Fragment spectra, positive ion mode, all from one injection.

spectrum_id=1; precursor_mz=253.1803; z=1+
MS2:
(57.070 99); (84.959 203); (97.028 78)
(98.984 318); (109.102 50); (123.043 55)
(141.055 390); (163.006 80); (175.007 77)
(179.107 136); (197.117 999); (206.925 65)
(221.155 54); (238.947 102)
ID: Best ion formula, uncertain: C15H25O3+. The spectrum may be mixed. Elutes at 804 s. CE 32.
Annotated peaks: 57.070 = C4H9+; 97.028 = C5H5O2+; 109.102 = C8H13+; 123.043 = C7H7O2+; 141.055 = C7H9O3+; 179.107 = C11H15O2+; 197.117 = C11H17O3+; 221.155 = C14H21O2+

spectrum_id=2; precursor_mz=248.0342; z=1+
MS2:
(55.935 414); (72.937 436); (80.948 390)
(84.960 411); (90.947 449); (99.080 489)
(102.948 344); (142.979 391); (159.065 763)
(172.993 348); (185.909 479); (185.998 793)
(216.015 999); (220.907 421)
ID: Likely inorganic or metal-containing ion. Elutes at 804 s. CE 32.

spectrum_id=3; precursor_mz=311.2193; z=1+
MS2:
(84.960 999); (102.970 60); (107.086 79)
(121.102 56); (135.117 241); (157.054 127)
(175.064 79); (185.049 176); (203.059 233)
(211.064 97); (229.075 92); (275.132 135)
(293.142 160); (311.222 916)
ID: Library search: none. Formula: undetermined. Fragments with one fitting formula: 107.086 C8H11+. The spectrum may be mixed. Elutes at 804 s. CE 32.

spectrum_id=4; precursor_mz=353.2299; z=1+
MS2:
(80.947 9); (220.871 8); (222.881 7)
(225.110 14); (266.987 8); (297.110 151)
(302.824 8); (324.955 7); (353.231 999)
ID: Best ion formula, uncertain: C18H34NaO5+. A better scan would help confirm this. Elutes at 804 s. CE 32.

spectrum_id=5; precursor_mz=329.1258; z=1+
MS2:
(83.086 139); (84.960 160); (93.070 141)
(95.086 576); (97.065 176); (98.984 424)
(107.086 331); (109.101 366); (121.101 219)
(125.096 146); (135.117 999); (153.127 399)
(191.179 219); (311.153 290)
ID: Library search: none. Formula: undetermined. Fragments with one fitting formula: 153.127 C10H17O+, 135.117 C10H15+, 125.096 C8H13O+, 121.101 C9H13+, 109.101 C8H13+, 107.086 C8H11+, 97.065 C6H9O+, 95.086 C7H11+, 93.070 C7H9+, 83.086 C6H11+. Elutes at 805 s. CE 32.

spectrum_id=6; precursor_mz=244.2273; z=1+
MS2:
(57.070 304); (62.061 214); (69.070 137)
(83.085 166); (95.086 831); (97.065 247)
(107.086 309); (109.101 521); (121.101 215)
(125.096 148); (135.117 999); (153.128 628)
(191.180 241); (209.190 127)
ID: Best ion formula, uncertain: C14H30NO2+. Elutes at 805 s. CE 32.
Annotated peaks: 57.070 = C4H9+; 69.070 = C5H9+; 83.085 = C6H11+; 95.086 = C7H11+; 97.065 = C6H9O+; 107.086 = C8H11+; 109.101 = C8H13+; 121.101 = C9H13+; 125.096 = C8H13O+; 191.180 = C14H23+; 209.190 = C14H25O+

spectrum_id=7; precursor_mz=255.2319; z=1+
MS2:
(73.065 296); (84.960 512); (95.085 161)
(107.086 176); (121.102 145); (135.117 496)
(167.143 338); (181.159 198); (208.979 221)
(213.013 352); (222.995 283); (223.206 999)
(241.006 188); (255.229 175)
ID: The ion is C16H31O2+. A better scan would help confirm this. Elutes at 805 s. CE 32.
Annotated peaks: 73.065 = C4H9O+; 95.085 = C7H11+; 107.086 = C8H11+; 121.102 = C9H13+; 135.117 = C10H15+; 167.143 = C11H19O+; 181.159 = C12H21O+; 223.206 = C15H27O+; 255.229 = precursor

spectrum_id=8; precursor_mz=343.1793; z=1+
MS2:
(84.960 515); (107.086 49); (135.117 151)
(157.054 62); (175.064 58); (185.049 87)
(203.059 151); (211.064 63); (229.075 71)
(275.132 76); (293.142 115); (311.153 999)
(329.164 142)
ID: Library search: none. Formula: undetermined. Mass differences fit CH4O to 311.153. Fragments with one fitting formula: 135.117 C10H15+. Elutes at 805 s. CE 32.

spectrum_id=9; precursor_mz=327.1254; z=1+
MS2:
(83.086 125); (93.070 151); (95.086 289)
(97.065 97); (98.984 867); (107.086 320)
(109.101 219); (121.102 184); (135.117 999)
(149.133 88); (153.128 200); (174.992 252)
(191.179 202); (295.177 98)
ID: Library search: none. Formula: undetermined. Fragments with one fitting formula: 153.128 C10H17O+, 149.133 C11H17+, 135.117 C10H15+, 121.102 C9H13+, 109.101 C8H13+, 107.086 C8H11+, 97.065 C6H9O+, 95.086 C7H11+, 93.070 C7H9+, 83.086 C6H11+. Elutes at 805 s. CE 32.

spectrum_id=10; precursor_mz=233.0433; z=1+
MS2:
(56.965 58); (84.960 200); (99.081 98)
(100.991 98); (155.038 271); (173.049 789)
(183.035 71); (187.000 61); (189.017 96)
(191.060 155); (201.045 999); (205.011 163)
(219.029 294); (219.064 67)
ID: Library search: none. Formula: undetermined. The spectrum may be mixed. Elutes at 805 s. CE 32.

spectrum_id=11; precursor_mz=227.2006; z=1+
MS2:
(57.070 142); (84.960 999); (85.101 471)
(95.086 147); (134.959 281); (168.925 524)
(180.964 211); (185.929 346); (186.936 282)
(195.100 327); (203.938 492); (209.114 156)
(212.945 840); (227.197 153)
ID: The ion is C14H27O2+. This ion alone may not settle the call. Much of the strong signal is not assigned to this ion. The spectrum may be mixed. Elutes at 805 s. CE 32.

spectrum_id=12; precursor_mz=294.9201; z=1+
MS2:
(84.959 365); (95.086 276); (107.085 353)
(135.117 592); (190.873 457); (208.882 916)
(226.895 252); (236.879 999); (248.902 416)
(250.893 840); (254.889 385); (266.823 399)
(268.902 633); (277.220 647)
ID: Likely inorganic or metal-containing ion. A better scan would help confirm this. The spectrum may be mixed. Elutes at 806 s. CE 32.

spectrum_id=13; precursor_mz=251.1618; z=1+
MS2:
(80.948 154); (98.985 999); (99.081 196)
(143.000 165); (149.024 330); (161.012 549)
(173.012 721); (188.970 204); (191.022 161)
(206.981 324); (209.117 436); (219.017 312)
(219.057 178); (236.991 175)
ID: Best ion formula, uncertain: C13H24NaO3+. This ion alone may not settle the call. The spectrum may be mixed. Elutes at 806 s. CE 32.

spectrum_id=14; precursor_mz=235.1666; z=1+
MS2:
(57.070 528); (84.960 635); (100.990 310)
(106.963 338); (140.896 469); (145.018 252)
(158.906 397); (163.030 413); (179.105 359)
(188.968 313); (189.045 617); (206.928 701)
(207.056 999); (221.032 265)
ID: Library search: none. Formula: undetermined. Mass differences fit C4H8 to 179.105. Fragments with one fitting formula: 57.070 C4H9+. The spectrum may be mixed. Elutes at 806 s. CE 32.

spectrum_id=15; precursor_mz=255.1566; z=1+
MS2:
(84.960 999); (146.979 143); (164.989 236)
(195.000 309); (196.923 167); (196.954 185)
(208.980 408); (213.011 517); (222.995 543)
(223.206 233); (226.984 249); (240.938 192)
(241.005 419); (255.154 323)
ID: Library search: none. Formula: undetermined. The spectrum may be mixed. Elutes at 806 s. CE 32.

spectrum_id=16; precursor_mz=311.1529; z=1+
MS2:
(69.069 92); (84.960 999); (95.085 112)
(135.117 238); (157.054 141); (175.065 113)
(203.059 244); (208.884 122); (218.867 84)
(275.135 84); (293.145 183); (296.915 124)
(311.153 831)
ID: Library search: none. Formula: undetermined. Fragments with one fitting formula: 135.117 C10H15+, 69.069 C5H9+. The spectrum may be mixed. Elutes at 807 s. CE 32.

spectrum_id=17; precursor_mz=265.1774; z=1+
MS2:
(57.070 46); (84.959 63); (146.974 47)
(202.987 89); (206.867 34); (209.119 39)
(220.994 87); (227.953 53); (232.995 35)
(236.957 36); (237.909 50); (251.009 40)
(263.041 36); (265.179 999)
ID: Best ion formula, uncertain: C14H26NaO3+. This ion alone may not settle the call. Elutes at 807 s. CE 32.

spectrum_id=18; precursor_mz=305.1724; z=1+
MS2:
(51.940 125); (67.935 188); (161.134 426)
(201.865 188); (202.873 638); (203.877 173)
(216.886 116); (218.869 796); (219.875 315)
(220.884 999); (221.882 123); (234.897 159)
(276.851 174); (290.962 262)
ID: Best ion formula, uncertain: C16H26NaO4+. This ion alone may not settle the call. Much of the strong signal is not assigned to this ion. The spectrum may be mixed. Elutes at 808 s. CE 32.

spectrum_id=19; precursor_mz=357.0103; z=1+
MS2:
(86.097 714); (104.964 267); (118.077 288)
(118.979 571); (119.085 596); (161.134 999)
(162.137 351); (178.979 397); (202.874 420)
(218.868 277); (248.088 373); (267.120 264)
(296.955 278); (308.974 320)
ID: Likely inorganic or metal-containing ion. A better scan would help confirm this. The spectrum may be mixed. Elutes at 808 s. CE 32.

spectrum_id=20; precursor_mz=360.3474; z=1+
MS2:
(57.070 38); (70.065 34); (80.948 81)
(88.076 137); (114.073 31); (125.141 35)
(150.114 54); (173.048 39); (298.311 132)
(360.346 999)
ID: Ion C21H46NO3+, likely [M+H]+ of C21H45NO3; structure open. Elutes at 808 s. CE 32.
Structure candidates for C21H45NO3 [M+H]+, most likely first: CCCCCCCCCCCCCCCN(CCO)CCOCCO (in silico) 0.21; not listed 0.79
Annotated peaks: 57.070 = C4H9+; 70.065 = C4H8N+; 88.076 = C4H10NO+; 298.311 = C19H40NO+; 360.346 = precursor

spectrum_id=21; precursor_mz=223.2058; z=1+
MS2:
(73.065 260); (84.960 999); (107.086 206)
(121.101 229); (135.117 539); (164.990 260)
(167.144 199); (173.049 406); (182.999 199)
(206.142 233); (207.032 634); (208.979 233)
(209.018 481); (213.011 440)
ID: Ion C15H27O+, likely [M+H]+ of C15H26O; structure open. The spectrum may be mixed. Elutes at 808 s. CE 32.

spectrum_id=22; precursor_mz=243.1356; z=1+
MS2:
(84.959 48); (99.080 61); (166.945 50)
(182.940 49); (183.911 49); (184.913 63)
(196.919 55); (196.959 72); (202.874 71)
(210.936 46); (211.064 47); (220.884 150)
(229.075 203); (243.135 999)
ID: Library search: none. Formula: undetermined. Fragments with one fitting formula: 99.080 C6H11O+. Elutes at 809 s. CE 32.

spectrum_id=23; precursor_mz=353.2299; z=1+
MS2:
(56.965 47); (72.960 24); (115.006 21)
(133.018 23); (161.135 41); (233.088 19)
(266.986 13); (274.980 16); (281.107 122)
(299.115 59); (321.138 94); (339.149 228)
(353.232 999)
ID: Best ion formula, uncertain: C18H34NaO5+. A better scan would help confirm this. Elutes at 809 s. CE 32.

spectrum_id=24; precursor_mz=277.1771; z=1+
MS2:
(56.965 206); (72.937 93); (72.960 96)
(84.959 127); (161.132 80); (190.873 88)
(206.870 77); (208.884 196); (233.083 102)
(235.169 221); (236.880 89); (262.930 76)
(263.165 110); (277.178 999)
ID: Likely inorganic or metal-containing ion. A better scan would help confirm this. The spectrum may be mixed. Elutes at 810 s. CE 32.

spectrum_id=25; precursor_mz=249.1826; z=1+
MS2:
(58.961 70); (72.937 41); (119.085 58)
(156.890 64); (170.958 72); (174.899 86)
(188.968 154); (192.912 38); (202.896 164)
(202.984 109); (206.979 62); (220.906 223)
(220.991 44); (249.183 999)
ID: Likely inorganic or metal-containing ion. The spectrum may be mixed. Elutes at 810 s. CE 32.

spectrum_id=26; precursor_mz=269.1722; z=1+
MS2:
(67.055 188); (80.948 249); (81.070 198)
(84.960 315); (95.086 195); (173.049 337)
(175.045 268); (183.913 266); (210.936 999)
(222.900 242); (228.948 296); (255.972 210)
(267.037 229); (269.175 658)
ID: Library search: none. Formula: undetermined. Fragments with one fitting formula: 67.055 C5H7+. The spectrum may be mixed. Elutes at 810 s. CE 32.

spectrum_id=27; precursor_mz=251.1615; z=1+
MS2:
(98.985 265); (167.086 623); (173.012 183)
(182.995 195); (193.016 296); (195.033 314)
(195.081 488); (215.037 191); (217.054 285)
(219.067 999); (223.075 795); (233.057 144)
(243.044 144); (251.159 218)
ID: Best ion formula, uncertain: C13H24NaO3+. This ion alone may not settle the call. Much of the strong signal is not assigned to this ion. The spectrum may be mixed. Elutes at 810 s. CE 32.

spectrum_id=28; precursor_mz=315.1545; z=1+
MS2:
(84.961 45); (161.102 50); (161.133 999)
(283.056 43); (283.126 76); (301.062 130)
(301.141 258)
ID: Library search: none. Formula: undetermined. Fragments with one fitting formula: 161.133 C12H17+. Elutes at 811 s. CE 32.

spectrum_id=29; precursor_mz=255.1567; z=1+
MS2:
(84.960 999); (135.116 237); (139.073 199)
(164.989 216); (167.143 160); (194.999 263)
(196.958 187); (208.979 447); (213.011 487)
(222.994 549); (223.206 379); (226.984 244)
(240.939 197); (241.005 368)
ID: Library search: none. Formula: undetermined. The spectrum may be mixed. Elutes at 811 s. CE 32.

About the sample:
Species: Homo sapiens
Instrument: Thermo Q Exactive HF-X Orbitrap
Run type: standard
Material: NIST SRM 1950 blood plasma
Run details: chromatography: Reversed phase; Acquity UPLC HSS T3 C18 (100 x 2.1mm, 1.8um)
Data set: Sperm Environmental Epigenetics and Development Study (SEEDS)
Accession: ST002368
